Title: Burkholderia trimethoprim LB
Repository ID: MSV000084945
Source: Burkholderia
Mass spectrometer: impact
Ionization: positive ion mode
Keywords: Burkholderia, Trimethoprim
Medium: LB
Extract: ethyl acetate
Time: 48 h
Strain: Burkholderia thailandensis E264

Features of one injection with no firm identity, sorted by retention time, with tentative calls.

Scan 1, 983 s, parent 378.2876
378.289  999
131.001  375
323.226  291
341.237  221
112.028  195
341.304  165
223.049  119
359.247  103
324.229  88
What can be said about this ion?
Best ion formula, uncertain: C23H41NOP+. Possibly formed in the source. Some main peaks are unassigned, so the spectrum may be mixed.

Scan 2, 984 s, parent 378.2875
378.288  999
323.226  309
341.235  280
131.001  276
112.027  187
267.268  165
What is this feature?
Ion formula C23H41NOP+; adduct and structure open. Possibly formed in the source.

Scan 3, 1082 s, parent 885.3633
119.085  999 "C9H11+"
885.368  876 "C53H59O8P2+ precursor"
91.054  134 "C7H7+"
377.055  96
689.244  94
120.088  83
649.213  68
767.293  64
807.319  54 "C47H53O8P2+"
83.049  50 "C5H7O+"
571.168  45
495.134  42
455.103  41
Best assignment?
Tentatively CC(C)(c1ccccc1)c1ccc(OP2(=O)OCC3(CO2)COP(=O)(Oc2ccc(C(C)(C)c4ccccc4)cc2C(C)(C)c2ccccc2)OC3)c(C(C)(C)c2ccccc2)c1 (C53H58O8P2, [M+H]+). A better scan would help confirm this. Estimated probability 0.52.
Ranked candidates for C53H58O8P2 [M+H]+: CC(C)(c1ccccc1)c1ccc(OP2(=O)OCC3(CO2)COP(=O)(Oc2ccc(C(C)(C)c4ccccc4)cc2C(C)(C)c2ccccc2)OC3)c(C(C)(C)c2ccccc2)c1 0.52; something else 0.48

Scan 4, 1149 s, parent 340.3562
340.357  999 "C22H46NO+ precursor"
88.075  126 "C4H10NO+"
102.091  95 "C5H12NO+"
116.106  35 "C6H14NO+"
74.060  22 "C3H8NO+"
97.100  17 "C7H13+"
What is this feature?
[M+H]+ of C22H45NO; a weak lead is Docosanamide, CCCCCCCCCCCCCCCCCCCCCC(N)=O or something close to it. Likely class: Fatty Acyls. Estimated probability 0.69.
Ranked candidates for C22H45NO [M+H]+: Docosanamide, CCCCCCCCCCCCCCCCCCCCCC(N)=O 0.69; amylamine-C17:0, CCCCCCCCCCCCCCCCC(=O)NCCCCC 0.03; something else 0.28

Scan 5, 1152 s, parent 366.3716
366.372  999 "C24H48NO+ precursor"
349.344  251 "C24H45O+"
83.085  213 "C6H11+"
97.100  203 "C7H13+"
95.085  124 "C7H11+"
111.117  107 "C8H15+"
93.070  103 "C7H9+"
121.100  89 "C9H13+"
100.076  84 "C5H10NO+"
331.337  83 "C24H43+"
111.079  74 "C7H11O+"
135.115  65 "C10H15+"
109.101  64 "C8H13+"
81.070  57 "C6H9+"
107.085  57 "C8H11+"
97.064  56 "C6H9O+"
69.070  53 "C5H9+"
350.349  51
Identity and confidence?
A weak lead: FA 24:1 amide, C24H47NO, [M+H]+. Estimated probability 0.56.

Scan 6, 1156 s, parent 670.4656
119.085  999 "C9H11+"
519.367  285 "C31H51O6+"
385.293  255 "C22H41O5+"
653.441  186 "C40H61O7+"
135.080  169 "C9H11O+"
239.236  134 "C16H31O+"
520.371  123
654.444  87
129.054  84 "C6H9O3+"
501.358  80 "C31H49O5+"
95.085  76 "C7H11+"
120.088  70
109.100  66 "C8H13+"
386.297  65
111.044  54 "C6H7O2+"
107.085  46 "C8H11+"
97.101  46 "C7H13+"
91.054  41 "C7H7+"
What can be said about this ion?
Best ion formula, uncertain: C40H64NO7+. Estimated probability 0.70.
Ranked candidates for C40H60O7 [M+NH4]+: CCCCCCCCCCCCCCCC(=O)OCC(O)C1OC(c2ccc(C)c(C)c2)OC2COC(c3ccc(C)c(C)c3)OC21 (in silico) 0.11; CCCCCCCCCCCCCCCC(=O)OC(CO)C1OC(c2ccc(C)c(C)c2)OC2COC(c3ccc(C)c(C)c3)OC21 (in silico) 0.03; something else 0.86

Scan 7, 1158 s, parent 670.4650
119.085  999 "C9H11+"
519.367  337 "C31H51O6+"
385.294  262 "C22H41O5+"
135.080  230 "C9H11O+"
653.437  214 "C40H61O7+"
239.236  181 "C16H31O+"
501.353  111 "C31H49O5+"
520.368  111
120.089  100
111.044  98 "C6H7O2+"
654.442  92
129.054  91 "C6H9O3+"
386.298  81
85.100  71 "C6H13+"
95.085  70 "C7H11+"
83.086  61 "C6H11+"
107.085  55 "C8H11+"
109.101  43 "C8H13+"
Annotation?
Best ion formula, uncertain: C40H64NO7+. Estimated probability 0.70.
Ranked candidates for C40H60O7 [M+NH4]+: CCCCCCCCCCCCCCCC(=O)OCC(O)C1OC(c2ccc(C)c(C)c2)OC2COC(c3ccc(C)c(C)c3)OC21 (in silico) 0.11; CCCCCCCCCCCCCCCC(=O)OC(CO)C1OC(c2ccc(C)c(C)c2)OC2COC(c3ccc(C)c(C)c3)OC21 (in silico) 0.03; something else 0.86

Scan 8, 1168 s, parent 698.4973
119.084  999 "C9H11+"
698.495  290 "C42H68NO7+ precursor"
653.440  100 "C40H61O7+"
120.088  80
115.086  63
654.439  63 "C39H60NO7+"
129.053  52 "C6H9O3+"
135.080  41 "C9H11O+"
What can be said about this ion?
[M+NH4]+ of C42H64O7; a weak lead is CCCCCCCCCCCCCCCCCC(=O)OCC(O)C1OC(c2ccc(C)c(C)c2)OC2COC(c3ccc(C)c(C)c3)OC21 or something close to it. A better scan would help confirm this. Estimated probability 0.51.
Ranked candidates for C42H64O7 [M+NH4]+: CCCCCCCCCCCCCCCCCC(=O)OCC(O)C1OC(c2ccc(C)c(C)c2)OC2COC(c3ccc(C)c(C)c3)OC21 0.34; something else 0.66
